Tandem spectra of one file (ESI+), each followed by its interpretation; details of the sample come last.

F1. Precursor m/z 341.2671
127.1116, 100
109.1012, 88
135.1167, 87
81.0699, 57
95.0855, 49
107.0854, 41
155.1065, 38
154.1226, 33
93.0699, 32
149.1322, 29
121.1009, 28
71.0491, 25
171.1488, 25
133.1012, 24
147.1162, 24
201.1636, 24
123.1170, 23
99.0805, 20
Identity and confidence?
Fragments with one fitting formula: 155.1065 C9H15O2+, 149.1322 C11H17+, 135.1167 C10H15+, 133.1012 C10H13+, 127.1116 C8H15O+, 123.1170 C9H15+, 121.1009 C9H13+, 109.1012 C8H13+, 107.0854 C8H11+, 99.0805 C6H11O+, 95.0855 C7H11+, 93.0699 C7H9+, 81.0699 C6H9+, 71.0491 C4H7O+. No formula scored well. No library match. RT = 264 s

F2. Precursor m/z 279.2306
261.1844, 100
149.0959, 51 (C10H13O+)
163.1115, 45 (C11H15O+)
225.1633, 41
145.1010, 40 (C11H13+)
81.0698, 38 (C6H9+)
121.1010, 36 (C9H13+)
95.0854, 32 (C7H11+)
243.1739, 31
135.0802, 28 (C9H11O+)
133.1010, 28 (C10H13+)
67.0543, 26 (C5H7+)
159.1166, 22
135.1166, 22 (C10H15+)
93.0698, 20 (C7H9+)
131.0854, 20 (C10H11+)
107.0854, 19 (C8H11+)
119.0854, 19 (C9H11+)
Annotation?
The ion is C18H31O2+. (p = 0.99). RT = 309 s

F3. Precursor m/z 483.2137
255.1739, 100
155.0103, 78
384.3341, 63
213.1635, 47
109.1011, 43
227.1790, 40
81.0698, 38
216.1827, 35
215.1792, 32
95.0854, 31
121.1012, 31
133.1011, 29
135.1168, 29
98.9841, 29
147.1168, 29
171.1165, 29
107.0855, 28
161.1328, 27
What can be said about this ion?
Fragments with one fitting formula: 171.1165 C13H15+, 161.1328 C12H17+, 147.1168 C11H15+, 135.1168 C10H15+, 133.1011 C10H13+, 121.1012 C9H13+, 109.1011 C8H13+, 107.0855 C8H11+, 95.0854 C7H11+, 81.0698 C6H9+. No formula scored well. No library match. RT = 363 s

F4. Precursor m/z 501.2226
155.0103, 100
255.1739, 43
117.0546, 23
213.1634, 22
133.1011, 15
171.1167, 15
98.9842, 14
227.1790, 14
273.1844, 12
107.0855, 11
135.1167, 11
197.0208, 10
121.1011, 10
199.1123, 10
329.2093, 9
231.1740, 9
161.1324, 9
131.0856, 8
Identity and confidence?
Fragments with one fitting formula: 171.1167 C13H15+, 161.1324 C12H17+, 135.1167 C10H15+, 133.1011 C10H13+, 131.0856 C10H11+, 121.1011 C9H13+, 117.0546 C5H9O3+, 107.0855 C8H11+. Tentative formulas, best first: C24H38O9P+ (100% of fragment height); C29H34NaO6+ (100% of fragment height). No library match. RT = 359 s

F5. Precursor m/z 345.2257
263.2002, 100 (C17H27O2+)
227.1791, 58 (C17H23+)
289.1219, 51
121.1012, 50 (C9H13+)
95.0855, 42 (C7H11+)
291.1949, 39 (C18H27O3+)
81.0699, 38 (C6H9+)
135.1167, 38 (C10H15+)
327.1409, 36
309.1260, 33
109.1011, 31 (C8H13+)
245.1895, 30 (C17H25O+)
147.1166, 27 (C11H15+)
133.1009, 25 (C10H13+)
131.0857, 22 (C10H11+)
271.1108, 22
161.1326, 22 (C12H17+)
145.1009, 21 (C11H13+)
Annotation?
Ion formula probably C18H33O6+. (p = 0.79). RT = 290 s

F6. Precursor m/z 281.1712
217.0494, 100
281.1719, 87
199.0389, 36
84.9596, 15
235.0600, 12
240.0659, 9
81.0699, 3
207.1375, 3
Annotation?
The ion is C14H26NaO4+. This ion alone may not settle the call. Much of the strong signal is not assigned to this ion. RT = 298 s

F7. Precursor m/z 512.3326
104.1069, 100 (C5H14NO+)
184.0732, 75 (C5H15NO4P+)
86.0961, 10 (C5H12N+)
Which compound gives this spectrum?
A weak lead: LPC 16:0;O, C24H50NO8P, [M+H]+. (p = 0.99). RT = 382 s

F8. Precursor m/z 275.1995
275.2001, 100 (C18H27O2+ precursor)
212.2370, 40
133.1011, 35 (C10H13+)
173.1322, 28 (C13H17+)
257.1894, 26 (C18H25O+)
147.1167, 25 (C11H15+)
239.1792, 24 (C18H23+)
159.1166, 24 (C12H15+)
121.1011, 22 (C9H13+)
145.1010, 21 (C11H13+)
119.0855, 20 (C9H11+)
163.1116, 18 (C11H15O+)
91.0542, 18 (C7H7+)
131.0853, 16 (C10H11+)
161.1324, 15 (C12H17+)
81.0698, 15 (C6H9+)
67.0544, 14 (C5H7+)
93.0699, 13 (C7H9+)
Which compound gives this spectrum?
The ion is C18H27O2+. Likely class: Fatty Acyls. Possibly formed in the source. (p = 1.00). RT = 327 s

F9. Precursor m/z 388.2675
76.0392, 100 (C2H6NO2+)
109.1011, 99 (C8H13+)
135.1167, 86 (C10H15+)
277.2158, 82 (C18H29O2+)
187.1327, 54 (C10H19O3+)
123.1167, 52 (C9H15+)
95.0854, 50 (C7H11+)
81.0698, 47 (C6H9+)
149.1323, 43 (C11H17+)
295.2265, 41 (C18H31O3+)
121.1012, 38 (C9H13+)
259.2051, 38 (C18H27O+)
241.1947, 30 (C18H25+)
231.2109, 30 (C17H27+)
249.2208, 29 (C17H29O+)
107.0852, 29 (C8H11+)
161.1322, 28 (C12H17+)
133.1011, 24 (C10H13+)
Which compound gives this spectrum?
Likely formula C20H37NO6 ([M+H]+, ion C20H38NO6+). Likely class: Carboxylic acids and derivatives. (p = 0.90). RT = 264 s

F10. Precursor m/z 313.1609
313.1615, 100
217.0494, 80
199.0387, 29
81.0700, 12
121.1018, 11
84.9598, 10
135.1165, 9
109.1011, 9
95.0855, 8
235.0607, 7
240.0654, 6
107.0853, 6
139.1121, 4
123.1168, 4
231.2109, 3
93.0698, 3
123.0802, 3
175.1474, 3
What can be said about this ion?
Fragments with one fitting formula: 135.1165 C10H15+, 109.1011 C8H13+, 107.0853 C8H11+, 95.0855 C7H11+, 81.0700 C6H9+. No formula scored well. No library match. RT = 304 s

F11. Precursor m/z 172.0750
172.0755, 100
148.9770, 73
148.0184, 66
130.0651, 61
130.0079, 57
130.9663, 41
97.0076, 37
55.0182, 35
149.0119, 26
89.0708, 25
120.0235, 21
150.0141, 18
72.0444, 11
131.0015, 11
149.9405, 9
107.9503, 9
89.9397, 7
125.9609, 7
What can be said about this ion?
Ion formula probably C11H10NO+. Much of the strong signal is not assigned to this ion. RT = 271 s

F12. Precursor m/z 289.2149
289.2152, 100 (C19H29O2+ precursor)
224.9904, 51
193.0763, 40
271.2050, 30 (C19H27O+)
253.1947, 26 (C19H25+)
206.9811, 22
95.0854, 19 (C7H11+)
109.1015, 15 (C8H13+)
135.1165, 15 (C10H15+)
69.0700, 7 (C5H9+)
207.1385, 7 (C13H19O2+)
121.1017, 7 (C9H13+)
161.1320, 7 (C12H17+)
93.0698, 7 (C7H9+)
116.0706, 6
107.0856, 6 (C8H11+)
173.1326, 5 (C13H17+)
197.1335, 5
Best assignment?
The ion is C19H29O2+. (p = 0.94). RT = 304 s.
Possible structures (probability): 0.30 Dehydroepiandrosterone, CC12CCC3C(CC=C4CC(O)CCC43C)C1CCC2=O as [M+H]+ | 0.04 CC12CCC(O)CC1=CCC1C2CCC2(C)C1CCC2(O)O as [M+H-H2O]+ | 0.04 CC12CCC(O)CC1=CCC1C2CCC2(C)C1CC1OC12 as [M+H]+ | 0.03 CC12CC3OC4CCC5C(CC=C1CC3O)C2CCC45C as [M+H]+ | 0.59 other

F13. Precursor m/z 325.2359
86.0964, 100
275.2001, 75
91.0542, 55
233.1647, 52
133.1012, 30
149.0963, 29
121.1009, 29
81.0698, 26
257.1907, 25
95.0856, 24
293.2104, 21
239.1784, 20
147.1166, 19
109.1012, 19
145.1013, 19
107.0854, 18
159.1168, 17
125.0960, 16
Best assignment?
Neutral losses: CH4O to 293.2104. Fragments with one fitting formula: 149.0963 C10H13O+, 147.1166 C11H15+, 133.1012 C10H13+, 125.0960 C8H13O+, 121.1009 C9H13+, 109.1012 C8H13+, 107.0854 C8H11+, 95.0856 C7H11+, 91.0542 C7H7+, 86.0964 C5H12N+, 81.0698 C6H9+. Often a marker: 91.0542 (benzyl or tropylium), 86.0964 (leucine or isoleucine immonium); isomers are possible. No formula scored well. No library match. RT = 332 s

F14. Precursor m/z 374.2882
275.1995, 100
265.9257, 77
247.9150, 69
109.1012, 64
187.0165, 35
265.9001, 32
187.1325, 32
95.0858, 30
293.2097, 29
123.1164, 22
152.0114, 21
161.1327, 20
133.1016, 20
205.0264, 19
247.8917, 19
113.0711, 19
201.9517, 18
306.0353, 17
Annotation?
Ion formula probably C20H40NO5+. RT = 307 s

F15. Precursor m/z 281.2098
217.0494, 100
199.0388, 35
263.2002, 27 (C17H27O2+)
121.1011, 21 (C9H13+)
135.1167, 20 (C10H15+)
147.1167, 19 (C11H15+)
84.9597, 15
81.0698, 12 (C6H9+)
107.0855, 12 (C8H11+)
245.1895, 11 (C17H25O+)
95.0855, 11 (C7H11+)
227.1790, 10 (C17H23+)
133.1012, 10 (C10H13+)
137.0961, 10 (C9H13O+)
165.1275, 10 (C11H17O+)
235.0596, 10
93.0698, 9 (C7H9+)
151.1115, 8 (C10H15O+)
What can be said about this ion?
The ion is C17H29O3+. (p = 1.00). RT = 319 s

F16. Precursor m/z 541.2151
195.0028, 100 (C3H9NaO6P+)
176.9922, 37 (C3H7NaO5P+)
387.2139, 20
117.0546, 12 (C5H9O3+)
253.1563, 10
541.2175, 9 (C24H39NaO10P+ precursor)
449.1690, 8 (C21H31NaO7P+)
187.1476, 6 (C14H19+)
269.0400, 6 (C6H15NaO8P+)
369.2041, 6
171.1377, 6 (C10H19O2+)
57.0338, 5 (C3H5O+)
95.0855, 5 (C7H11+)
155.0703, 5 (C8H11O3+)
351.1933, 5
467.1795, 5 (C21H33NaO8P+)
131.0858, 5 (C10H11+)
219.0030, 4 (C5H9NaO6P+)
Best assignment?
Ion formula probably C24H39NaO10P+. Likely class: Glycerophospholipids. (p = 0.55). RT = 359 s

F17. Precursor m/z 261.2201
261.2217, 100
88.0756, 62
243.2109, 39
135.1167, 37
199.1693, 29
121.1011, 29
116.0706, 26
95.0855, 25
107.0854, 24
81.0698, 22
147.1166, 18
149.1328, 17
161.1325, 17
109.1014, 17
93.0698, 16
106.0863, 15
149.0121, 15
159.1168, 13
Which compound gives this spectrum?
Neutral losses: H2O to 243.2109. Fragments with one fitting formula: 161.1325 C12H17+, 159.1168 C12H15+, 149.1328 C11H17+, 147.1166 C11H15+, 135.1167 C10H15+, 121.1011 C9H13+, 109.1014 C8H13+, 107.0854 C8H11+, 95.0855 C7H11+, 93.0698 C7H9+, 81.0698 C6H9+. No formula scored well. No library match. RT = 293 s

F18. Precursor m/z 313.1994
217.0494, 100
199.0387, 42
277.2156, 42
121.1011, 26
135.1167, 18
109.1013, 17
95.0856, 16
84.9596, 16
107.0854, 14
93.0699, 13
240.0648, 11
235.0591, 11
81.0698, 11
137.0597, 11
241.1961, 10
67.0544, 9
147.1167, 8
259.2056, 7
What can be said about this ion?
Ion formula probably C17H29O5+. Much of the strong signal is not assigned to this ion. RT = 338 s

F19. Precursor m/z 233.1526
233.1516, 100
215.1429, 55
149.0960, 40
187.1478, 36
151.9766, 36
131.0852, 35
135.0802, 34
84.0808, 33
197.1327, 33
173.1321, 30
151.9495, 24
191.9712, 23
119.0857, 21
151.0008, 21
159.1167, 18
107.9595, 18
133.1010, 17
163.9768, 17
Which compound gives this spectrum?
Neutral losses: H2O to 215.1429, 2 H2O to 197.1327, CH2O2 to 187.1478, C2H4O2 to 173.1321. Fragments with one fitting formula: 173.1321 C13H17+, 159.1167 C12H15+, 149.0960 C10H13O+, 135.0802 C9H11O+, 133.1010 C10H13+, 131.0852 C10H11+, 119.0857 C9H11+, 84.0808 C5H10N+. Often a marker: 84.0808 (lysine or pipecolate immonium); isomers are possible. No formula scored well. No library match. RT = 273 s

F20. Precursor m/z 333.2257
261.1847, 100 (C17H25O2+)
279.1950, 86 (C17H27O3+)
153.0909, 55 (C9H13O2+)
95.0854, 39 (C7H11+)
109.1011, 35 (C8H13+)
81.0699, 33 (C6H9+)
215.1791, 30 (C16H23+)
133.1010, 26 (C10H13+)
251.2002, 25 (C16H27O2+)
233.1893, 22 (C16H25O+)
159.1168, 21 (C12H15+)
243.1741, 20 (C17H23O+)
121.1013, 20 (C9H13+)
163.1120, 20 (C11H15O+)
145.1012, 19 (C11H13+)
225.1641, 18
149.0964, 18 (C10H13O+)
139.0754, 17 (C8H11O2+)
Best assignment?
Ion formula probably C17H33O6+. (p = 0.77). RT = 267 s

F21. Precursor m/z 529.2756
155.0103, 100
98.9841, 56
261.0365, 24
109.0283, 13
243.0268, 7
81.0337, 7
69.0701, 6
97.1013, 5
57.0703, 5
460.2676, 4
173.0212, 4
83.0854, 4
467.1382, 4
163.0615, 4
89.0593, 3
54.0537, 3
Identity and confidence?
Tentative formulas, best first: C23H46O11P+ (89% of fragment height); C28H42NaO8+ (85% of fragment height); C25H46KO9+ (89% of fragment height). Top candidate: [M+H]+ of C23H45O11P. If C23H46O11P+: main product ions: 261.0365 C6H14O9P+, 243.0268 C6H12O8P+, 173.0212 C3H10O6P+, 155.0103 C3H8O5P+, 109.0283 C6H5O2+, 98.9841 H4O4P+, 97.1013 C7H13+, 83.0854 C6H11+, 81.0337 C5H5O+, 69.0701 C5H9+, 57.0703 C4H9+. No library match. RT = 383 s

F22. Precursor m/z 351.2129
351.2137, 100 (C18H32NaO5+ precursor)
81.0698, 13 (C6H9+)
95.0854, 12 (C7H11+)
155.0102, 10
109.1011, 5 (C8H13+)
121.1011, 5 (C9H13+)
167.1056, 4 (C10H15O2+)
115.0872, 3
57.0702, 3 (C4H9+)
178.2000, 3
71.0858, 3 (C5H11+)
287.2001, 3
124.0316, 2
166.2100, 2
Annotation?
Ion formula probably C18H32NaO5+. This ion alone may not settle the call. (p = 0.73). RT = 353 s

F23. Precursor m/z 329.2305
201.0905, 100
229.1040, 46
81.0698, 40 (C6H9+)
275.2004, 40 (C18H27O2+)
93.0699, 37 (C7H9+)
95.0855, 36 (C7H11+)
147.1170, 31 (C11H15+)
121.1012, 31 (C9H13+)
119.0855, 29 (C9H11+)
239.1789, 29 (C18H23+)
107.0856, 28 (C8H11+)
133.1009, 26 (C10H13+)
173.1327, 24 (C13H17+)
145.1010, 22 (C11H13+)
283.1697, 15
109.1010, 14 (C8H13+)
85.0649, 14 (C5H9O+)
67.0545, 13 (C5H7+)
Best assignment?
Ion formula probably C18H33O5+. (p = 0.82). RT = 272 s

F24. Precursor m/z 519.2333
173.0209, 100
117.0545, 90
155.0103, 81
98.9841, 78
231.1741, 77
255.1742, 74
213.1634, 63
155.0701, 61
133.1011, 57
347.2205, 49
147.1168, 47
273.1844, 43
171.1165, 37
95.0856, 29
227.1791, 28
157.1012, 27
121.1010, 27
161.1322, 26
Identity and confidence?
Fragments with one fitting formula: 171.1165 C13H15+, 161.1322 C12H17+, 157.1012 C12H13+, 155.0701 C8H11O3+, 147.1168 C11H15+, 133.1011 C10H13+, 121.1010 C9H13+, 117.0545 C5H9O3+, 95.0856 C7H11+. Tentative formulas, best first: C24H40O10P+ (100% of fragment height); C29H36NaO7+ (100% of fragment height). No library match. RT = 359 s

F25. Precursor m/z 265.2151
201.0719, 100
237.1483, 98
95.0854, 71 (C7H11+)
81.0699, 65 (C6H9+)
109.1011, 58 (C8H13+)
121.1011, 48 (C9H13+)
181.0121, 39
135.1165, 35 (C10H15+)
67.0544, 34 (C5H7+)
179.0158, 31
265.2169, 29 (C17H29O2+ precursor)
107.0855, 28 (C8H11+)
93.0698, 26 (C7H9+)
147.1164, 23 (C11H15+)
123.1167, 23 (C9H15+)
111.0804, 21 (C7H11O+)
97.0649, 20 (C6H9O+)
69.0700, 20 (C5H9+)
Annotation?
The ion is C17H29O2+. (p = 0.99). RT = 277 s

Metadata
Organism: Varecia variegata
Mass spectrometer: Q Exactive
Preparation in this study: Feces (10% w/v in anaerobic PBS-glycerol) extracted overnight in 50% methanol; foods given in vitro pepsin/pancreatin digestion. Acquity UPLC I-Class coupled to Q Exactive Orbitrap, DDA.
Extract: 50% methanol
Method: LC-MS/MS, Q Exactive, DDA
Material: feces
Title: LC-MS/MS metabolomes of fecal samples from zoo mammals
Keywords: Feces
Repository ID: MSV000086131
